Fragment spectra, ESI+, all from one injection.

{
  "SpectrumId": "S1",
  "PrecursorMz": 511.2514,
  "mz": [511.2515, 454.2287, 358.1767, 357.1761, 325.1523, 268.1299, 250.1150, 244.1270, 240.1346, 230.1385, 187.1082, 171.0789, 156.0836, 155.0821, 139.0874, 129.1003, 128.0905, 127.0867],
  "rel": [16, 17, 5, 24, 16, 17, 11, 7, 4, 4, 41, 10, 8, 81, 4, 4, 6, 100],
  "annotation": ["C22H35N6O8+ (precursor)", "C20H32N5O7+ (C2H3NO lost)", "", "C15H25N4O6+", "", "C12H18N3O4+", "C7H16N5O5+", "", "C11H18N3O3+", "C11H20NO4+", "C8H15N2O3+", "C10H9N3+•", "", "C7H11N2O2+", "C7H11N2O+", "", "", "C6H11N2O+"]
}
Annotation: Tentatively CC(NC(=O)C1CCCN1C(=O)CNC(=O)C1CC(O)CN1C(=O)C1CCCN1C(=O)CN)C(=O)O or a related isomer (C22H34N6O8, [M+H]+). RT = 1.2 min.
Ranked candidates for C22H34N6O8 [M+H]+: CC(NC(=O)C1CCCN1C(=O)CNC(=O)C1CC(O)CN1C(=O)C1CCCN1C(=O)CN)C(=O)O: 0.67 | other: 0.33

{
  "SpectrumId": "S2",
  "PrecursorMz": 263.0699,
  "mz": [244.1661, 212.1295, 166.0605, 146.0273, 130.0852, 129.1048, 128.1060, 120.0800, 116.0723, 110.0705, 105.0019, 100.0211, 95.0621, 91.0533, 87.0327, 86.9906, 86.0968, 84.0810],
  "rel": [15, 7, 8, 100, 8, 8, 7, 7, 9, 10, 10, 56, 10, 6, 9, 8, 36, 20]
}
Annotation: By mass alone: 120.0800 C8H10N+, 110.0705 C5H8N3+, 91.0533 C7H7+, 86.0968 C5H12N+, 84.0810 C5H10N+. Candidate ion formulas, none certain: C9H15N2O5S+, score 0.28. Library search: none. RT = 1.3 min

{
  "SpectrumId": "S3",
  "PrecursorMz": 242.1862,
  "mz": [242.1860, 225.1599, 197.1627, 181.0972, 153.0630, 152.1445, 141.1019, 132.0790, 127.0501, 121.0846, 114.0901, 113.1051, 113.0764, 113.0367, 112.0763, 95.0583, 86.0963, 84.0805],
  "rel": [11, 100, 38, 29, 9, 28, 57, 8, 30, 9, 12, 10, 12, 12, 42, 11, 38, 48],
  "annotation": ["C12H24N3O2+ (precursor)", "C12H21N2O2+ (NH3 lost)", "", "", "", "", "C7H13N2O+", "", "C5H7N2O2+", "", "", "", "", "", "C6H10NO+", "", "C5H12N+", "C5H10N+"]
}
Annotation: Tentative composition C12H24N3O2+. RT = 1.3 min.
Ranked candidates for C12H23N3O2 [M+H]+: 3-(4-aminobutyl)-6-(2-methylpropyl)piperazine-2,5-dione, CC(C)CC1NC(=O)C(CCCCN)NC1=O: 0.15 | other: 0.85

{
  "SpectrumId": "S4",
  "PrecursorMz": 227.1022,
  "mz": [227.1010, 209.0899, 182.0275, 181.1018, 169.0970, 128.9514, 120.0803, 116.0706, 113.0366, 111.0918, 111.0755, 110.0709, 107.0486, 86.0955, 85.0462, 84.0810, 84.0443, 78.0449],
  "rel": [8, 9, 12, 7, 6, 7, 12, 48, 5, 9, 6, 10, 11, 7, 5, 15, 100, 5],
  "annotation": ["C10H15N2O4+ (precursor)", "", "", "", "C8H13N2O2+ (C2H2O2 lost)", "", "C8H10N+", "C5H10NO2+", "", "C6H11N2+", "", "", "C7H7O+", "C5H12N+", "", "C5H10N+", "C4H6NO+", ""]
}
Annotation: Likely formula C10H14N2O4 ([M+H]+, ion C10H15N2O4+). Likely class: Carboxylic acids and derivatives. RT = 1.3 min

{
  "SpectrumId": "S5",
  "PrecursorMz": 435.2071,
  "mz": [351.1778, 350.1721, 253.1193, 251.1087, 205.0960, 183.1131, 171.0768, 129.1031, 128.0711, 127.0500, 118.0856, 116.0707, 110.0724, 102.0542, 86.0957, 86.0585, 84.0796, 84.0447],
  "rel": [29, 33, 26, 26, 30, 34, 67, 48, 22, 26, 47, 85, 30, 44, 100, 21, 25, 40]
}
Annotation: By mass alone: 129.1031 C6H13N2O+, 128.0711 C6H10NO2+, 127.0500 C5H7N2O2+, 118.0856 C5H12NO2+, 116.0707 C5H10NO2+, 102.0542 C4H8NO2+, 86.0957 C5H12N+, 84.0447 C4H6NO+. Formula: undetermined. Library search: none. RT = 1.3 min

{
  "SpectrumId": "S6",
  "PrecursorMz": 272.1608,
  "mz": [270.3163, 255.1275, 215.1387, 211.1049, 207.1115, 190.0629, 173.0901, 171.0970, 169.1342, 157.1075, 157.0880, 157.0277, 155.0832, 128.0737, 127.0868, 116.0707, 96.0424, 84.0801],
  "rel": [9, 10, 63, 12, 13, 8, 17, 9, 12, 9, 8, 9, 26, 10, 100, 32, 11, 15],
  "annotation": ["", "", "C10H19N2O3+ (C2H3NO lost)", "", "", "", "", "", "C9H17N2O+", "", "", "", "", "", "C6H11N2O+", "C5H10NO2+", "", "C5H10N+"]
}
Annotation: Tentative composition C12H22N3O4+. RT = 1.1 min

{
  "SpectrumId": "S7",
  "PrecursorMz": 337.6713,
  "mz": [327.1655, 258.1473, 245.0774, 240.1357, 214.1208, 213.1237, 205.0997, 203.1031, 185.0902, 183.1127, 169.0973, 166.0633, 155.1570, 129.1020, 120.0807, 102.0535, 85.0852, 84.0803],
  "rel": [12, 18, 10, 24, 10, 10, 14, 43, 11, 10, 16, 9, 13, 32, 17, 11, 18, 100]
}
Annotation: By mass alone: 120.0807 C8H10N+, 84.0803 C5H10N+. Formula: undetermined. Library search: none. RT = 1.2 min

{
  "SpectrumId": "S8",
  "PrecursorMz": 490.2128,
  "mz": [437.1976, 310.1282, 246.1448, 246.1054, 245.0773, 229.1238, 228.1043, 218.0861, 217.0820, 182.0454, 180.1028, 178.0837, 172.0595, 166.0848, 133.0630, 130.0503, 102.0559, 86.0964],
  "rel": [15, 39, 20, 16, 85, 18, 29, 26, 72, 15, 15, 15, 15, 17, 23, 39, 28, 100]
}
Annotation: By mass alone: 130.0503 C5H8NO3+, 102.0559 C4H8NO2+, 86.0964 C5H12N+. Formula: undetermined. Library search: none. RT = 1.2 min

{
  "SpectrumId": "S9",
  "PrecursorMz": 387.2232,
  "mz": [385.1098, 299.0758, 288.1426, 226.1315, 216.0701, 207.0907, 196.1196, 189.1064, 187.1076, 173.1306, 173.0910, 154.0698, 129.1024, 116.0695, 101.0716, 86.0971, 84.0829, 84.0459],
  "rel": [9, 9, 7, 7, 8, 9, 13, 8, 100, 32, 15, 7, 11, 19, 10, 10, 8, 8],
  "annotation": ["", "", "", "", "", "C14H11N2+", "C10H16N2O2+•", "", "C8H15N2O3+", "", "C7H13N2O3+", "", "C6H13N2O+", "", "C4H9N2O+", "C5H12N+", "", ""]
}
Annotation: Likely formula C17H30N4O6 ([M+H]+, ion C17H31N4O6+). A better scan would help confirm this. RT = 1.4 min.
Ranked candidates for C17H30N4O6 [M+H]+: CCC(C)C(NC(=O)C(N)CO)C(=O)N1CCCC1C(=O)NC(C)C(=O)O (in silico): 0.07 | CC(C)CC(NC(=O)C(N)CO)C(=O)N1CCCC1C(=O)NC(C)C(=O)O (in silico): 0.07 | CC(NC(=O)C1CCCN1C(=O)C(NC(=O)C(N)C(C)O)C(C)C)C(=O)O (in silico): 0.03 | other: 0.83

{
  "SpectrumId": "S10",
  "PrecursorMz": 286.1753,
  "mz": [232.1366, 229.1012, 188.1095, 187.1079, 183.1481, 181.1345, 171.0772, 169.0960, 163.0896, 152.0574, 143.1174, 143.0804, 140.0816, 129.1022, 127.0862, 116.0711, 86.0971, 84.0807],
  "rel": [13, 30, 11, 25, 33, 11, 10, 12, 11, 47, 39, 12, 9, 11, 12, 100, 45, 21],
  "annotation": ["", "", "", "C8H15N2O3+ (C5H9NO lost)", "C10H19N2O+", "C10H17N2O+", "C7H11N2O3+", "", "", "C7H8N2O2+•", "C7H15N2O+", "", "C6H10N3O+", "C6H13N2O+", "C6H11N2O+", "C5H10NO2+", "C5H12N+", "C5H10N+"]
}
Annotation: Tentative composition C13H24N3O4+. RT = 1.2 min.
Ranked candidates for C13H23N3O4 [M+H]+: CC(C)CC(N)C(=O)NCC(=O)N1CCCC1C(=O)O: 0.31 | Ile-Gly-Pro, CCC(C)C(N)C(=O)NCC(=O)N1CCCC1C(=O)O: 0.11 | Gly-Leu-Pro, CC(C)CC(NC(=O)CN)C(=O)N1CCCC1C(=O)O: 0.08 | Gly-Ile-Pro, CCC(C)C(NC(=O)CN)C(=O)N1CCCC1C(=O)O: 0.05 | Val-Ala-Pro, CC(NC(=O)C(N)C(C)C)C(=O)N1CCCC1C(=O)O: 0.05 | other: 0.40

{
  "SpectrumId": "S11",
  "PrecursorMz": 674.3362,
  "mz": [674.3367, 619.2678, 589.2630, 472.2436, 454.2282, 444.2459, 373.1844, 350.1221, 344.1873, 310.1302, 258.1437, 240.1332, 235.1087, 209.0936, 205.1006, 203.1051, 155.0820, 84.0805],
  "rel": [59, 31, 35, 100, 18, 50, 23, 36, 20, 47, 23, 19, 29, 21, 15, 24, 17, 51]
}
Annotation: By mass alone: 84.0805 C5H10N+. Formula: undetermined. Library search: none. RT = 1.2 min

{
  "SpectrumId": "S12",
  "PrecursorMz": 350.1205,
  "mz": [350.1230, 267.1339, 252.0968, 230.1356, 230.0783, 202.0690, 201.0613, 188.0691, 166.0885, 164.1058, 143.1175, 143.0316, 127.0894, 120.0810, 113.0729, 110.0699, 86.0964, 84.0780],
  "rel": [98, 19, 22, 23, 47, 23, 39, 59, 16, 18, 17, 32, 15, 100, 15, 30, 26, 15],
  "annotation": ["C15H21NNaO7+ (precursor)", "", "", "", "C11H13NNaO3+", "C6H13NNaO5+", "", "C9H11NNaO2+", "", "", "", "C4H8NaO4+", "", "C8H10N+", "", "", "C5H12N+", ""]
}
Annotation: Tentative composition C15H21NNaO7+. RT = 1.1 min

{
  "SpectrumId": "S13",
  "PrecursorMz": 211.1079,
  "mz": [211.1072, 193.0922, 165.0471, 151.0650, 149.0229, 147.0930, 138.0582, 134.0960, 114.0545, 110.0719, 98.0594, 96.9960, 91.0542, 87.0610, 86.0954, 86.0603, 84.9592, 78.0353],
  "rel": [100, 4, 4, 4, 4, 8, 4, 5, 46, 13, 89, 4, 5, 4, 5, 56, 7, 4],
  "annotation": ["C10H15N2O3+ (precursor)", "", "", "", "", "", "", "C9H12N+ (CH3NO3 lost)", "C5H8NO2+ (C5H7NO lost)", "", "C5H8NO+", "", "C7H7+", "", "", "C4H8NO+", "", ""]
}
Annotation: Tentatively Cyclic-Pro-hyp, O=C1C2CC(O)CN2C(=O)C2CCCN12 or a related isomer (C10H14N2O3, [M+H]+). Likely class: Carboxylic acids and derivatives. RT = 1.2 min.
Ranked candidates for C10H14N2O3 [M+H]+: Cyclic-Pro-hyp, O=C1C2CC(O)CN2C(=O)C2CCCN12: 0.60 | other: 0.40

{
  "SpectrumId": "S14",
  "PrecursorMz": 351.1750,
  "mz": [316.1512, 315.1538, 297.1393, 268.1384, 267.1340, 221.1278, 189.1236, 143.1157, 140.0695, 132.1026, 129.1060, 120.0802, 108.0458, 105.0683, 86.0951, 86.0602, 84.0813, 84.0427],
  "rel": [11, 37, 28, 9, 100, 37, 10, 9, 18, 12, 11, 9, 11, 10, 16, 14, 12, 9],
  "annotation": ["", "C14H23N2O6+ (2 H2O lost)", "", "", "C13H19N2O4+ (CH8O4 lost)", "C12H17N2O2+", "C8H17N2O3+", "", "", "C6H14NO2+", "", "C8H10N+", "", "", "", "C4H8NO+", "C5H10N+", ""]
}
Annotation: Likely formula C14H26N2O8 ([M+H]+, ion C14H27N2O8+). Likely class: Carboxylic acids and derivatives. A better scan would help confirm this. RT = 1.3 min

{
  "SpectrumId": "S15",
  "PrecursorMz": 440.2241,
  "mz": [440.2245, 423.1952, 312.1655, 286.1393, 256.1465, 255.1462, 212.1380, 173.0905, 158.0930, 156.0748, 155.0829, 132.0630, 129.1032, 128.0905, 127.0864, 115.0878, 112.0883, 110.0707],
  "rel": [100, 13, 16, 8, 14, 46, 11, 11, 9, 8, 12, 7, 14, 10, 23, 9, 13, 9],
  "annotation": ["C18H30N7O6+ (precursor)", "", "C13H22N5O4+", "C12H20N3O5+", "", "C11H19N4O3+", "C8H16N6O+•", "", "C6H12N3O2+", "", "", "", "C6H13N2O+", "", "C6H11N2O+", "", "", "C5H8N3+"]
}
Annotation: Likely formula C18H29N7O6 ([M+H]+, ion C18H30N7O6+). A better scan would help confirm this. RT = 1.1 min.
Ranked candidates for C18H29N7O6 [M+H]+: N=C(N)NCCCC(NC(=O)C1CCCN1C(=O)CNC(=O)C1CCC(=O)N1)C(=O)O (in silico): 0.13 | other: 0.87

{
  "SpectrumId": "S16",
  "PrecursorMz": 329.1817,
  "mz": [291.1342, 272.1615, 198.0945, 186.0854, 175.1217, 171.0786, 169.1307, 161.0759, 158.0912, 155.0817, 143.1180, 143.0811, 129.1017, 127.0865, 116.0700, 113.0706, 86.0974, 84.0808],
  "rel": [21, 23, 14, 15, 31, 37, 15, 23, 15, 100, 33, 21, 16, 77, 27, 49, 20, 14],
  "annotation": ["", "", "", "", "", "C10H9N3+•", "", "", "", "C7H11N2O2+", "C7H15N2O+", "C6H11N2O2+", "C6H13N2O+", "C6H11N2O+", "C5H10NO2+", "C5H9N2O+", "C5H12N+", "C5H10N+"]
}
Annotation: Tentative composition C14H25N4O5+. RT = 1.1 min

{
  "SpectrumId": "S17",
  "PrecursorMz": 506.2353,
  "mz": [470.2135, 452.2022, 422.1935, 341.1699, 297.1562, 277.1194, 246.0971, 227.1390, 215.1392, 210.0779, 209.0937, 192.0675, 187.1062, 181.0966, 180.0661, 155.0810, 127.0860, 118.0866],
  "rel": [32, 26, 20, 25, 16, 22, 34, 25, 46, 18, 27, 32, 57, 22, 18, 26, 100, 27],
  "annotation": ["C21H32N3O9+ (2 H2O lost)", "C21H30N3O8+ (3 H2O lost)", "C20H28N3O7+ (CH8O4 lost)", "C16H25N2O6+", "C15H23NO5+•", "C14H17N2O4+", "C10H16NO6+", "C11H19N2O3+", "C10H19N2O3+", "C13H10N2O+•", "C13H11N3+•", "C13H8N2+•", "", "C9H13N2O2+", "C9H10NO3+", "C7H11N2O2+", "C6H11N2O+", "C5H12NO2+"]
}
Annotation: Tentative composition C21H36N3O11+. A better scan would help confirm this. RT = 1.3 min

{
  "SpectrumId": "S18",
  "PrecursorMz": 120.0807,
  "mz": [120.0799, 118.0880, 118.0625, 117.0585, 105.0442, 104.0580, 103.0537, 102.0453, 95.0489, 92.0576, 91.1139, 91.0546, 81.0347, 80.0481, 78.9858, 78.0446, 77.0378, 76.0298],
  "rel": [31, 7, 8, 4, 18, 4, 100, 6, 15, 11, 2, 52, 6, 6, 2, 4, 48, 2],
  "annotation": ["C8H10N+ (precursor)", "", "", "", "", "", "C8H7+ (NH3 lost)", "", "", "", "", "C7H7+ (CH3N lost)", "", "", "", "", "C6H5+ (C2H5N lost)", ""]
}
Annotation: The ion is C8H10N+. A better scan would help confirm this. RT = 1.1 min

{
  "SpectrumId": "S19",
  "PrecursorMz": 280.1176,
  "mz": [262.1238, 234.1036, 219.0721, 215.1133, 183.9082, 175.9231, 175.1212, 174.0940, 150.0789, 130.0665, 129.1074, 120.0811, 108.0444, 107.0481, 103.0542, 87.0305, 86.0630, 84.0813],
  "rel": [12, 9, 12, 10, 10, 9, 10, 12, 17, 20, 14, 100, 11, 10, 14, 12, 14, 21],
  "annotation": ["", "", "", "", "", "", "", "", "", "", "", "C8H10N+", "C6H6NO+", "", "C8H7+", "", "", "C5H10N+"]
}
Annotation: Tentative composition C14H18NO5+. RT = 1.3 min

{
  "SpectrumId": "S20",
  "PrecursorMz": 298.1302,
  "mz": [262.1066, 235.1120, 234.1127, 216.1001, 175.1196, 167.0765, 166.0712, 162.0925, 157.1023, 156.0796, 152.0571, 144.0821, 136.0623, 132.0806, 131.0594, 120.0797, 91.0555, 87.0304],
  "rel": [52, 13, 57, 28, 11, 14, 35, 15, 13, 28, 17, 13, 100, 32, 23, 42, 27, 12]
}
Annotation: The ion is C14H20NO6+. A better scan would help confirm this. RT = 1.3 min

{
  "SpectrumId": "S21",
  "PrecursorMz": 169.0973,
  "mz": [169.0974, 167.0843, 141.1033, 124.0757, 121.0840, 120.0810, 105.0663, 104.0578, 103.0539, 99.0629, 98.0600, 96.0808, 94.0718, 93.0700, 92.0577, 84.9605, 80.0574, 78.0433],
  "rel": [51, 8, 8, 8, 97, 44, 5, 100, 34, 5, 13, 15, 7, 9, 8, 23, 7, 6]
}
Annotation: Tentative composition C8H13N2O2+. RT = 1.2 min

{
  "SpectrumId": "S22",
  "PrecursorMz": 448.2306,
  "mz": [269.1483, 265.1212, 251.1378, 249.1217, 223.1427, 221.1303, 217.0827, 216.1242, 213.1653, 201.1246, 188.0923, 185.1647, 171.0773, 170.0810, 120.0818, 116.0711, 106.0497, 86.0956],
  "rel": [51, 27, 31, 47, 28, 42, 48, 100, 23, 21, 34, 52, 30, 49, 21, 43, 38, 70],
  "annotation": ["C13H21N2O4+", "", "C13H19N2O3+", "", "C12H19N2O2+", "", "C8H13N2O5+", "C10H18NO4+", "", "", "C8H14NO4+", "C10H21N2O+", "C7H11N2O3+", "C8H12NO3+", "", "C5H10NO2+", "C3H8NO3+", "C5H12N+"]
}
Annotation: Likely formula C19H33N3O9 ([M+H]+, ion C19H34N3O9+). A better scan would help confirm this. RT = 1.3 min.
Ranked candidates for C19H33N3O9 [M+H]+: CC(NC(=O)C(NCC(=O)C(O)C(O)C(O)CO)C(C)C)C(=O)N1CCCC1C(=O)O (in silico): 0.13 | other: 0.87

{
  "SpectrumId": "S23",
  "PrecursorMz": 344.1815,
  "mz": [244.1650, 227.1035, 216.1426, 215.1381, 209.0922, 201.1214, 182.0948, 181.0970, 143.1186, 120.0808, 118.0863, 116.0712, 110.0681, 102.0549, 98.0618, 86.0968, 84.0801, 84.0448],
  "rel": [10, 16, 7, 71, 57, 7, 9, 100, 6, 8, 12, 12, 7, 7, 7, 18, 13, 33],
  "annotation": ["C11H22N3O3+", "C10H15N2O4+", "", "C10H19N2O3+", "C10H13N2O3+", "", "", "C9H13N2O2+", "C7H15N2O+", "C8H10N+", "C5H12NO2+", "C5H10NO2+", "", "C4H8NO2+", "", "C5H12N+", "C5H10N+", "C4H6NO+"]
}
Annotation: Tentatively Glu-Pro-Val, CC(C)C(NC(=O)C1CCCN1C(=O)C(N)CCC(=O)O)C(=O)O or a related isomer (C15H25N3O6, [M+H]+). RT = 1.2 min.
Ranked candidates for C15H25N3O6 [M+H]+: Glu-Pro-Val, CC(C)C(NC(=O)C1CCCN1C(=O)C(N)CCC(=O)O)C(=O)O: 0.53 | Glu-Val-Pro, CC(C)C(NC(=O)C(N)CCC(=O)O)C(=O)N1CCCC1C(=O)O: 0.04 | other: 0.43

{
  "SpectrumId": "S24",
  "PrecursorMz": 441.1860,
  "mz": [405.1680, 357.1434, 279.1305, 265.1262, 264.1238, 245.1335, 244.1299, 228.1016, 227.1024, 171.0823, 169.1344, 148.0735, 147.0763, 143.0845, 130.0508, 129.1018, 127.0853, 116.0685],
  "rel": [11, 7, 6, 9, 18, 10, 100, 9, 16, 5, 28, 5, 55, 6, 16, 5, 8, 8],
  "annotation": ["C20H25N2O7+ (2 H2O lost)", "C19H21N2O5+ (CH8O4 lost)", "", "", "C14H18NO4+", "", "", "C14H14NO2+", "C10H15N2O4+", "", "C9H17N2O+", "", "C5H11N2O3+", "", "C5H8NO3+", "C6H13N2O+", "", ""]
}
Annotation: Likely formula C20H28N2O9 ([M+H]+, ion C20H29N2O9+). A better scan would help confirm this. RT = 1.4 min.
Ranked candidates for C20H28N2O9 [M+H]+: O=C(CNC(Cc1ccc(O)cc1)C(=O)N1CCCC1C(=O)O)C(O)C(O)C(O)CO (in silico): 0.06 | O=C(O)C1CCCN1C(=O)C(Cc1ccc(O)cc1)NCC1(O)OC(CO)C(O)C1O (in silico): 0.05 | other: 0.89

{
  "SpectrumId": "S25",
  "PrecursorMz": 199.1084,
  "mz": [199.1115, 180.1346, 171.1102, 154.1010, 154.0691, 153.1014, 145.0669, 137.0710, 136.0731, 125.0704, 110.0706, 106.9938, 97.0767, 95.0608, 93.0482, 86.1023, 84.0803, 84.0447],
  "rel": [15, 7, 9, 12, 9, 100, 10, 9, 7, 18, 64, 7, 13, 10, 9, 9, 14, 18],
  "annotation": ["", "", "", "", "", "C8H13N2O+ (CH2O2 lost)", "", "C7H9N2O+ (C2H6O2 lost)", "", "C6H9N2O+ (C3H6O2 lost)", "", "", "C5H9N2+", "C5H7N2+", "", "", "C5H10N+", "C4H6NO+"]
}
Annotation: Likely formula C9H14N2O3 ([M+H]+, ion C9H15N2O3+). RT = 1.1 min

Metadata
Source: Bacteroides caccae
Acquired on: maXis
Medium: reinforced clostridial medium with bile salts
Strain: Bacteroides caccae CL03T12C61
Time: 72 h anaerobic incubation
Method: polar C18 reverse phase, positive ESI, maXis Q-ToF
Extract: methanol
Material: bacterial culture
Title: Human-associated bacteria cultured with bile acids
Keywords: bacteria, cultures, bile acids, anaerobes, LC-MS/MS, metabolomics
